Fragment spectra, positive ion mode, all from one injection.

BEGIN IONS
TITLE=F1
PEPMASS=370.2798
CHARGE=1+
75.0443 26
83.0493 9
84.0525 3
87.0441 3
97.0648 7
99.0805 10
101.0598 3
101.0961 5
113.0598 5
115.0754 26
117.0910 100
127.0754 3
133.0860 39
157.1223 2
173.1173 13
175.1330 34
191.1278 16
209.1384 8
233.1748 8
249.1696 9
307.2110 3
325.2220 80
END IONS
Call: By mass alone: 133.0860 C6H13O3+, 117.0910 C6H13O2+, 115.0754 C6H11O2+, 113.0598 C6H9O2+, 99.0805 C6H11O+, 97.0648 C6H9O+, 83.0493 C5H7O+, 75.0443 C3H7O2+. Commonly read as 133.0860 (polyethylene glycol unit), though other structures fit. It comes off at 4.6 min.

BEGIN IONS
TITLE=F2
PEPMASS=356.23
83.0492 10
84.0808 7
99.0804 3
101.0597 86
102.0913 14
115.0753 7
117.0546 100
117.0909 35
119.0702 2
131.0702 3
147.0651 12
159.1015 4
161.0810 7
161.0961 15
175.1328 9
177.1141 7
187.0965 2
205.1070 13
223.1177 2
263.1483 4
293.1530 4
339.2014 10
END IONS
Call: By mass alone: 117.0546 C5H9O3+, 115.0753 C6H11O2+, 101.0597 C5H9O2+, 84.0808 C5H10N+, 83.0492 C5H7O+. It comes off at 4.8 min.

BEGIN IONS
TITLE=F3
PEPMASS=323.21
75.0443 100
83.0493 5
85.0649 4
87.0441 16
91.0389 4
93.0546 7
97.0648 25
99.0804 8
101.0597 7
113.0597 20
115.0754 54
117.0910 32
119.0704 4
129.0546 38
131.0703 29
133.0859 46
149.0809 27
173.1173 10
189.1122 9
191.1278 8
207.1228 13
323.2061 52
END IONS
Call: By mass alone: 173.1173 C9H17O3+, 133.0859 C6H13O3+, 131.0703 C6H11O3+, 117.0910 C6H13O2+, 115.0754 C6H11O2+, 113.0597 C6H9O2+, 101.0597 C5H9O2+, 99.0804 C6H11O+, 97.0648 C6H9O+, 93.0546 C3H9O3+, 87.0441 C4H7O2+, 75.0443 C3H7O2+. Commonly read as 133.0859 (polyethylene glycol unit), though other structures fit. It comes off at 4.6 min.

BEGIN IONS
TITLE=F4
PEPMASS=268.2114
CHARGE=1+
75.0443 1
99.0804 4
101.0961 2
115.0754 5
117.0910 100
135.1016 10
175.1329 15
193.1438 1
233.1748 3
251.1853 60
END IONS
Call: By mass alone: 135.1016 C6H15O3+. It comes off at 4.7 min.

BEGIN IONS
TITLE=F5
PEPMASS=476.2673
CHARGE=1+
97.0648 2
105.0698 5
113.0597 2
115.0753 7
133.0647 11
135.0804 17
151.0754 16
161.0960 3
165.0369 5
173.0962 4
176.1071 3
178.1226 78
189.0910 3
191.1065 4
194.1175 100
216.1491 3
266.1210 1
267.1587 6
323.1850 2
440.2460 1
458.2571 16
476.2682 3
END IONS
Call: By mass alone: 115.0753 C6H11O2+. It comes off at 4.7 min.

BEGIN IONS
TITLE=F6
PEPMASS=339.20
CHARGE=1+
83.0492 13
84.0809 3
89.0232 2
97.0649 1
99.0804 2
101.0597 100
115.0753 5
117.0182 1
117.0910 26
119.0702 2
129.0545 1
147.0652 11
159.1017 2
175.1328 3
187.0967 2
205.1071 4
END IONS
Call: By mass alone: 117.0910 C6H13O2+, 115.0753 C6H11O2+, 101.0597 C5H9O2+, 83.0492 C5H7O+. It comes off at 4.8 min.

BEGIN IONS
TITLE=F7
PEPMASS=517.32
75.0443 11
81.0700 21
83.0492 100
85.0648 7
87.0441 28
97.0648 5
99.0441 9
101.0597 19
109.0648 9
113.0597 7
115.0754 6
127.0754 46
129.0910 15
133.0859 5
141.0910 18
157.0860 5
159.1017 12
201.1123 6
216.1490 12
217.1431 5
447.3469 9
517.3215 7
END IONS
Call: By mass alone: 159.1017 C8H15O3+, 157.0860 C8H13O3+, 141.0910 C8H13O2+, 133.0859 C6H13O3+, 129.0910 C7H13O2+, 127.0754 C7H11O2+, 115.0754 C6H11O2+, 113.0597 C6H9O2+, 109.0648 C7H9O+, 101.0597 C5H9O2+, 99.0441 C5H7O2+, 97.0648 C6H9O+, 87.0441 C4H7O2+, 85.0648 C5H9O+, 83.0492 C5H7O+, 81.0700 C6H9+, 75.0443 C3H7O2+. It comes off at 4.8 min.

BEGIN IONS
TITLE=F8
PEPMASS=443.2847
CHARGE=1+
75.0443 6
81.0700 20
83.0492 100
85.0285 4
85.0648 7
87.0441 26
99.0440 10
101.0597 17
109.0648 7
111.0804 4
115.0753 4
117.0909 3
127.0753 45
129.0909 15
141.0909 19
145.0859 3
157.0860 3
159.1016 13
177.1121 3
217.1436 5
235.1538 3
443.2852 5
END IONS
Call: By mass alone: 159.1016 C8H15O3+, 141.0909 C8H13O2+, 129.0909 C7H13O2+, 127.0753 C7H11O2+, 109.0648 C7H9O+, 101.0597 C5H9O2+, 99.0440 C5H7O2+, 87.0441 C4H7O2+, 85.0648 C5H9O+, 83.0492 C5H7O+, 81.0700 C6H9+, 75.0443 C3H7O2+. It comes off at 4.8 min.

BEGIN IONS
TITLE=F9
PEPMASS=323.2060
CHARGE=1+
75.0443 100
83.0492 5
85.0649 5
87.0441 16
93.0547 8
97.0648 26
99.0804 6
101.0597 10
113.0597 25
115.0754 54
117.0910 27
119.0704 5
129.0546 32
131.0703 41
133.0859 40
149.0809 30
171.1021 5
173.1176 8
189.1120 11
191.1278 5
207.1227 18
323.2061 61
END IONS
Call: By mass alone: 173.1176 C9H17O3+, 133.0859 C6H13O3+, 131.0703 C6H11O3+, 119.0704 C5H11O3+, 117.0910 C6H13O2+, 115.0754 C6H11O2+, 113.0597 C6H9O2+, 101.0597 C5H9O2+, 99.0804 C6H11O+, 97.0648 C6H9O+, 93.0547 C3H9O3+, 87.0441 C4H7O2+, 83.0492 C5H7O+, 75.0443 C3H7O2+. Commonly read as 133.0859 (polyethylene glycol unit), though other structures fit. It comes off at 4.8 min.

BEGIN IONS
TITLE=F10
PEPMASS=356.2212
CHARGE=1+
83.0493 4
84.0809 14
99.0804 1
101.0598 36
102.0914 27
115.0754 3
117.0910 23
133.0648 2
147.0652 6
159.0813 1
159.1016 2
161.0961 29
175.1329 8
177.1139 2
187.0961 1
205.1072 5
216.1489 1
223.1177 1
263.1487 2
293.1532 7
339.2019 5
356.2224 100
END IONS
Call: By mass alone: 159.1016 C8H15O3+, 117.0910 C6H13O2+, 115.0754 C6H11O2+, 102.0914 C5H12NO+, 101.0598 C5H9O2+, 84.0809 C5H10N+, 83.0493 C5H7O+. Commonly read as 84.0809 (lysine or pipecolate immonium), though other structures fit. It comes off at 4.7 min.

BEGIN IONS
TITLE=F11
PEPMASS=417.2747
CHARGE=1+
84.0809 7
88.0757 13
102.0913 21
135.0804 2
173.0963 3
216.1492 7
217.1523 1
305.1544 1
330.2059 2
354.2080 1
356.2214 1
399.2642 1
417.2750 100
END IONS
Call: By mass alone: 135.0804 C9H11O+, 102.0913 C5H12NO+, 88.0757 C4H10NO+, 84.0809 C5H10N+. Commonly read as 84.0809 (lysine or pipecolate immonium), though other structures fit. It comes off at 4.7 min.

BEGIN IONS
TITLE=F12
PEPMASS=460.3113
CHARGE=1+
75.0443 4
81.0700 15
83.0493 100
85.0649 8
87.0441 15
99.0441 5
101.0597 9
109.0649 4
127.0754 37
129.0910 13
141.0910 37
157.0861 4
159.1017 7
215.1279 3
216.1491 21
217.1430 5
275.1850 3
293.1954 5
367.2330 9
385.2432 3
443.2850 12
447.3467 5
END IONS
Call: By mass alone: 159.1017 C8H15O3+, 141.0910 C8H13O2+, 129.0910 C7H13O2+, 127.0754 C7H11O2+, 101.0597 C5H9O2+, 87.0441 C4H7O2+, 85.0649 C5H9O+, 83.0493 C5H7O+, 81.0700 C6H9+. It comes off at 4.7 min.

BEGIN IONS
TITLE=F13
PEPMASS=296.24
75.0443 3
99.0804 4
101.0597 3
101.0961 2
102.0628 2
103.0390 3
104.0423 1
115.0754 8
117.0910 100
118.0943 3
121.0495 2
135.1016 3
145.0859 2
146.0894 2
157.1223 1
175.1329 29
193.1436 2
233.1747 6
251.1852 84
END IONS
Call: Unassigned. It comes off at 4.6 min.

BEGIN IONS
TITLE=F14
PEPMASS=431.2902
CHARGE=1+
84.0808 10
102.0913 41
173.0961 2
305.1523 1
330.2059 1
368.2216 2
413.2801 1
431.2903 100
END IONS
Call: By mass alone: 84.0808 C5H10N+. Commonly read as 84.0808 (lysine or pipecolate immonium), though other structures fit. It comes off at 4.7 min.

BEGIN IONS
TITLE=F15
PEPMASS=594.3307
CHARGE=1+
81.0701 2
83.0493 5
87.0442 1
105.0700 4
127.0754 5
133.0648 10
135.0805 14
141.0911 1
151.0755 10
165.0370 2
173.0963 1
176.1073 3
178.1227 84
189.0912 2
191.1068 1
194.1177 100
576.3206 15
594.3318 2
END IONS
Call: By mass alone: 135.0805 C9H11O+, 83.0493 C5H7O+. It comes off at 4.6 min.

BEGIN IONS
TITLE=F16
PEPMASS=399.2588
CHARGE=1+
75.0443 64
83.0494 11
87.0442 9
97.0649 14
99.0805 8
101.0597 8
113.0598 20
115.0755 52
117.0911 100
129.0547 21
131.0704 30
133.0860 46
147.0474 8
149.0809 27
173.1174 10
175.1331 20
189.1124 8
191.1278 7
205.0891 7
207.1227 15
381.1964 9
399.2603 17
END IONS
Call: By mass alone: 173.1174 C9H17O3+, 133.0860 C6H13O3+, 131.0704 C6H11O3+, 129.0547 C6H9O3+, 117.0911 C6H13O2+, 115.0755 C6H11O2+, 113.0598 C6H9O2+, 101.0597 C5H9O2+, 99.0805 C6H11O+, 97.0649 C6H9O+, 87.0442 C4H7O2+, 83.0494 C5H7O+, 75.0443 C3H7O2+. Commonly read as 133.0860 (polyethylene glycol unit), though other structures fit. It comes off at 4.7 min.

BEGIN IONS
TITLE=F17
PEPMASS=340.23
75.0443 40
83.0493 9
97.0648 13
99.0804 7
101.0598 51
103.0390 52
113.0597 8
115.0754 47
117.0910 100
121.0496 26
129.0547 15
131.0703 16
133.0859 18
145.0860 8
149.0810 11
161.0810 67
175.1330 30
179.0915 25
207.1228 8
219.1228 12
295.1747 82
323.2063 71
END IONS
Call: By mass alone: 133.0859 C6H13O3+, 131.0703 C6H11O3+, 129.0547 C6H9O3+, 117.0910 C6H13O2+, 115.0754 C6H11O2+, 113.0597 C6H9O2+, 103.0390 C4H7O3+, 101.0598 C5H9O2+, 99.0804 C6H11O+, 97.0648 C6H9O+, 83.0493 C5H7O+, 75.0443 C3H7O2+. Commonly read as 133.0859 (polyethylene glycol unit), though other structures fit. It comes off at 4.6 min.

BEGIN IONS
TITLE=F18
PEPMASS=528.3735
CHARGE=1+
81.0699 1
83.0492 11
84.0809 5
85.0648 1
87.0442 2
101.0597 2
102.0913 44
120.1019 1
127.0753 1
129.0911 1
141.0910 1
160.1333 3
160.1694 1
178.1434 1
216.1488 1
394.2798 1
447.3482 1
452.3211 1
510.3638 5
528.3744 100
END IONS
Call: By mass alone: 160.1333 C8H18NO2+, 102.0913 C5H12NO+, 84.0809 C5H10N+, 83.0492 C5H7O+. It comes off at 4.8 min.

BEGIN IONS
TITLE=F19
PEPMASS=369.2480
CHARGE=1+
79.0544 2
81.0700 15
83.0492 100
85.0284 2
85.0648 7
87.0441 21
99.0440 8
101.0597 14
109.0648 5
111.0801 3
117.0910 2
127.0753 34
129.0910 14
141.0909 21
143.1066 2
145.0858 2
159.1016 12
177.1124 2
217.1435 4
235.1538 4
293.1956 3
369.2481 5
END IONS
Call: By mass alone: 159.1016 C8H15O3+, 141.0909 C8H13O2+, 129.0910 C7H13O2+, 127.0753 C7H11O2+, 101.0597 C5H9O2+, 99.0440 C5H7O2+, 87.0441 C4H7O2+, 85.0648 C5H9O+, 83.0492 C5H7O+, 81.0700 C6H9+. It comes off at 4.8 min.

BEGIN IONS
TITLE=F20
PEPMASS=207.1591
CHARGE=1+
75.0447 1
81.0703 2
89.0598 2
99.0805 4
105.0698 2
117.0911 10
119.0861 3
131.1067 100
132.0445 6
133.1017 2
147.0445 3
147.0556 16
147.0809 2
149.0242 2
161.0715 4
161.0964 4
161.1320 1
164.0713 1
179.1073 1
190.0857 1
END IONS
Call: By mass alone: 131.1067 C7H15O2+, 117.0911 C6H13O2+. It comes off at 4.6 min.

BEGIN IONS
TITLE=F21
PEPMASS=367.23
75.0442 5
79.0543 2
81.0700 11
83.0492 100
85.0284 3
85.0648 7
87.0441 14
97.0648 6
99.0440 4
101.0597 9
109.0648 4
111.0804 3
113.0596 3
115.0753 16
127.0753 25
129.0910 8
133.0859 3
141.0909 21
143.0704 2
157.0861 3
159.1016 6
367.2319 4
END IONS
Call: By mass alone: 159.1016 C8H15O3+, 141.0909 C8H13O2+, 129.0910 C7H13O2+, 127.0753 C7H11O2+, 115.0753 C6H11O2+, 101.0597 C5H9O2+, 97.0648 C6H9O+, 87.0441 C4H7O2+, 85.0648 C5H9O+, 83.0492 C5H7O+, 81.0700 C6H9+, 75.0442 C3H7O2+. It comes off at 4.8 min.

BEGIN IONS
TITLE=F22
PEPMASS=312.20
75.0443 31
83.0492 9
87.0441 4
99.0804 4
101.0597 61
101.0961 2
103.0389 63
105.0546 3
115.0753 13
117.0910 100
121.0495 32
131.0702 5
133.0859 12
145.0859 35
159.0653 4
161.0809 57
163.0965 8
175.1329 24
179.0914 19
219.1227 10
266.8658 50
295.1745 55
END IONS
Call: By mass alone: 133.0859 C6H13O3+, 117.0910 C6H13O2+, 115.0753 C6H11O2+, 103.0389 C4H7O3+, 101.0597 C5H9O2+, 83.0492 C5H7O+, 75.0443 C3H7O2+. It comes off at 4.6 min.

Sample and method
Source given for the study: environmental samples
Acquired on: Q Exactive
Preparation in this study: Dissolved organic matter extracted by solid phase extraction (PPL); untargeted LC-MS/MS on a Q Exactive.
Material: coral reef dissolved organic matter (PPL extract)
Setting: coral reef incubation experiment
Extract: solid phase extraction PPL
Title: Coral reef DOM - REACTOME Hawaii 2017
MassIVE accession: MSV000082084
